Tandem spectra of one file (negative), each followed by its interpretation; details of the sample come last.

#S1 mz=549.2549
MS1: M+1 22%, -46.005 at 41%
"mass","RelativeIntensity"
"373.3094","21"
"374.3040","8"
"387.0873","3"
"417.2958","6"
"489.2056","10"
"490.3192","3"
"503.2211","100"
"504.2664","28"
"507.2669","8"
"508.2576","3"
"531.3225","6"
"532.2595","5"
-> Tentative composition C25H41O13-. A better scan would help confirm this. Much of the strong signal is not assigned to this ion. It comes off at 2701 s. Energy setting: 35.

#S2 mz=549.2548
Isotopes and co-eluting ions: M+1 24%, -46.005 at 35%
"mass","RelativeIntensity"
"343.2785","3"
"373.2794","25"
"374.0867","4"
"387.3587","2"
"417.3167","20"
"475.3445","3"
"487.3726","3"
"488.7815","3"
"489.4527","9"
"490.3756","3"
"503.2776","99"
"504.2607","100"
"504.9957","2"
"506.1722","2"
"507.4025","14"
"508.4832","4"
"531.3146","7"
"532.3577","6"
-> Tentative composition C25H41O13-. A better scan would help confirm this. Much of the strong signal is not assigned to this ion. It comes off at 2702 s. Energy setting: 35.

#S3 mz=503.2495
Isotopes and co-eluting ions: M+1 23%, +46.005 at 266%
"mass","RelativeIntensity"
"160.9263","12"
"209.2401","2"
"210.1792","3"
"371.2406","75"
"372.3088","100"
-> Tentative composition C24H39O11-. Another ion of the same compound would help confirm this. Much of the strong signal is not assigned to this ion. It comes off at 2705 s. Energy setting: 35.

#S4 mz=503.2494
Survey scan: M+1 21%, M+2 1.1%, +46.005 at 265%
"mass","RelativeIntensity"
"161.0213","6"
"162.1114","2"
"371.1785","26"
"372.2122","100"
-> Tentative composition C24H39O11-. Another ion of the same compound would help confirm this. It comes off at 2706 s. Energy setting: 35.

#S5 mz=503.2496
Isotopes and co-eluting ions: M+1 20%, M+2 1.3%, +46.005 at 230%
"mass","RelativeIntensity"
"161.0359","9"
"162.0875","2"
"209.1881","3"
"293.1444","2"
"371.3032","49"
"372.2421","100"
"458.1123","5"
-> Tentative composition C24H39O11-. Another ion of the same compound would help confirm this. Much of the strong signal is not assigned to this ion. It comes off at 2708 s. Energy setting: 35.

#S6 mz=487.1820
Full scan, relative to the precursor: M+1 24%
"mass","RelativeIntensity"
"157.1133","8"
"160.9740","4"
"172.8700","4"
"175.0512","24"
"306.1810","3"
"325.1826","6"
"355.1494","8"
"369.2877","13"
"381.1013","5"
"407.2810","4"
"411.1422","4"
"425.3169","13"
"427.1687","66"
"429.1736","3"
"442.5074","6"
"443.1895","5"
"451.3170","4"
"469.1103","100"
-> Tentative composition C22H31O12-. Much of the strong signal is not assigned to this ion. It comes off at 2712 s. Energy setting: 35.

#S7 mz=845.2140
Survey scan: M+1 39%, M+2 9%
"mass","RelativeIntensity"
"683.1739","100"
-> Tentative composition C39H41O21-. It comes off at 2713 s. Energy setting: 35.

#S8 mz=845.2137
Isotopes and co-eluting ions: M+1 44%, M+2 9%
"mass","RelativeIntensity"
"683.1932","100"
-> Ion formula C39H41O21-; adduct and structure open. A better scan would help confirm this. It comes off at 2714 s. Energy setting: 35.

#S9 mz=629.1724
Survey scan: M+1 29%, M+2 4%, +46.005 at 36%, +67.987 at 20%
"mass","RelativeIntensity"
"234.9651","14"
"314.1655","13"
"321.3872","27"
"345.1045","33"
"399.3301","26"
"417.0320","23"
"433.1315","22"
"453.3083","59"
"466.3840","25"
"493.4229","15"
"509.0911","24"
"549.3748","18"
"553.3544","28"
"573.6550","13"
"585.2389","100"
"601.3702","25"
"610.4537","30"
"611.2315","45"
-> Tentative composition C27H33O17-. Much of the strong signal is not assigned to this ion. It comes off at 2715 s. Energy setting: 35.

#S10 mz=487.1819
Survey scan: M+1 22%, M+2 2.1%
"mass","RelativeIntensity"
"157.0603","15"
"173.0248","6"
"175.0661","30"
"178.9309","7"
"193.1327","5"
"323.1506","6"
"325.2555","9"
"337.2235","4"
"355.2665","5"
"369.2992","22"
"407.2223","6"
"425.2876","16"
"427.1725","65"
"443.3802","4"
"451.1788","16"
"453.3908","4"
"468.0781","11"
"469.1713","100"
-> Tentative composition C22H31O12-. Much of the strong signal is not assigned to this ion. It comes off at 2717 s. Energy setting: 35.

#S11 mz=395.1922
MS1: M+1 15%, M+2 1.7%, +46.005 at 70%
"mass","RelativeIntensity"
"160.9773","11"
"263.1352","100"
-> Tentative composition C17H31O10-. Another ion of the same compound would help confirm this. It comes off at 2718 s. Energy setting: 35.

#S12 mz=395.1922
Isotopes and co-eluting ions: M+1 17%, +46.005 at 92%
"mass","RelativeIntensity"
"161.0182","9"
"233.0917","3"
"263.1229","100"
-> Tentative composition C17H31O10-. Another ion of the same compound would help confirm this. Much of the strong signal is not assigned to this ion. It comes off at 2720 s. Energy setting: 35.

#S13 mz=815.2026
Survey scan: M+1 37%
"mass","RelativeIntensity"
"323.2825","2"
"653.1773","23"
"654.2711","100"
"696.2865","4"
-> Tentative composition C38H39O20-. A better scan would help confirm this. Much of the strong signal is not assigned to this ion. It comes off at 2721 s. Energy setting: 35.

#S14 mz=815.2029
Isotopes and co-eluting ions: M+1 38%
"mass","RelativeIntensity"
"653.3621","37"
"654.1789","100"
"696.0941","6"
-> Tentative composition C38H39O20-. Confidence 0.78. It comes off at 2722 s. Energy setting: 35.
Peak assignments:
  654.1789 = C29H34O17-•

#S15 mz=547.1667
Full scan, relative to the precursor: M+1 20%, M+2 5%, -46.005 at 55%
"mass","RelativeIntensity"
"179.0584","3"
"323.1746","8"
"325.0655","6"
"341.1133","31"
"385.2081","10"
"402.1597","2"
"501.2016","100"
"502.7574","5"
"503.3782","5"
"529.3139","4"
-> Tentative composition C23H31O15-. A better scan would help confirm this. Much of the strong signal is not assigned to this ion. It comes off at 2725 s. Energy setting: 35.

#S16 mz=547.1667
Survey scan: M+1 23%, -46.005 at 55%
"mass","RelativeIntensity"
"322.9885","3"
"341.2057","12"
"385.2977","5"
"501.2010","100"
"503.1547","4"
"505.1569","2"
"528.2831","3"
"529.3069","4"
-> Tentative composition C23H31O15-. A better scan would help confirm this. Much of the strong signal is not assigned to this ion. It comes off at 2728 s. Energy setting: 35.

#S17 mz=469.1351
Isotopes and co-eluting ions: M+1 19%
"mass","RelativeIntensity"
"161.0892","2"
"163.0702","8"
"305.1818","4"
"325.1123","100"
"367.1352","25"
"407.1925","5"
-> Ion formula C21H25O12-; adduct and structure open. A better scan would help confirm this. It comes off at 2733 s. Energy setting: 35.

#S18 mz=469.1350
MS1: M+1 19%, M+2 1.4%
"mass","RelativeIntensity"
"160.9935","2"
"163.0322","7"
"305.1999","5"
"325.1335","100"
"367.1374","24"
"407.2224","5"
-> Ion formula C21H25O12-; adduct and structure open. A better scan would help confirm this. Much of the strong signal is not assigned to this ion. It comes off at 2734 s. Energy setting: 35.

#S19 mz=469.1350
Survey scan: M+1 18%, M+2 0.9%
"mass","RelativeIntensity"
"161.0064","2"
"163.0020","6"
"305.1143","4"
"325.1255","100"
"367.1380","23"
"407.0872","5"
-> Ion formula C21H25O12-; adduct and structure open. A better scan would help confirm this. Much of the strong signal is not assigned to this ion. It comes off at 2735 s. Energy setting: 35.

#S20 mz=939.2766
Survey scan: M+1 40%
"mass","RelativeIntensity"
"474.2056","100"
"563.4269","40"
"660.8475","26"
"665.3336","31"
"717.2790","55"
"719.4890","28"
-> Tentative composition C42H51O24-. A better scan would help confirm this. Confidence 0.70. It comes off at 2739 s. Energy setting: 35.
Peak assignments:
  474.2056 = C29H30O6-•
  717.2790 = C36H45O15-

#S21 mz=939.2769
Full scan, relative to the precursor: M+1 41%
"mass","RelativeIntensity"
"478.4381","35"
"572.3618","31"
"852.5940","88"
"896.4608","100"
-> Tentative composition C42H51O24-. A better scan would help confirm this. Much of the strong signal is not assigned to this ion. It comes off at 2741 s. Energy setting: 35.

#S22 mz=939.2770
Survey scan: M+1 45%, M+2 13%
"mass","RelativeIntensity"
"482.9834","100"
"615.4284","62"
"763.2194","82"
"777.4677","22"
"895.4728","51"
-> Likely formula C42H52O24 ([M-H]-, ion C42H51O24-). It comes off at 2742 s. Energy setting: 35.

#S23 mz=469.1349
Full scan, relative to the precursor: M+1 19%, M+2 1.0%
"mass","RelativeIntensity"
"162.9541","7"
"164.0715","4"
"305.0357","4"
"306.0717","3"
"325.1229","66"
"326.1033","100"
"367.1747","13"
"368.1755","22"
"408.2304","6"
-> Ion formula C21H25O12-; adduct and structure open. A better scan would help confirm this. Much of the strong signal is not assigned to this ion. It comes off at 2745 s. Energy setting: 35.

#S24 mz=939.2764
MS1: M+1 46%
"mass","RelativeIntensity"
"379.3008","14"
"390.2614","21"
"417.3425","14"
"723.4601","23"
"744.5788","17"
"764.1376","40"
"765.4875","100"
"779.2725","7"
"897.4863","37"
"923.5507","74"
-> Tentative composition C42H51O24-. A better scan would help confirm this. Much of the strong signal is not assigned to this ion. It comes off at 2745 s. Energy setting: 35.

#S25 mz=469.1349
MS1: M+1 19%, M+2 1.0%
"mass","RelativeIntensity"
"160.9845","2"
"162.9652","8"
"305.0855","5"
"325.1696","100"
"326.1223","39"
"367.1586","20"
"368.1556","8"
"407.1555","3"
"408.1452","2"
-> Ion formula C21H25O12-; adduct and structure open. A better scan would help confirm this. Much of the strong signal is not assigned to this ion. It comes off at 2747 s. Energy setting: 35.

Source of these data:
Listed for the study as a whole: Petroselinum crispum, blank sample
Mass spectrometer: LTQ-FT (Thermo Fisher Scientific)
Run details: treatment: greenhouse grown; cultivar: Paramount; organism: Petroselinum crispum
Dataset: LC-MS analysis of parsley
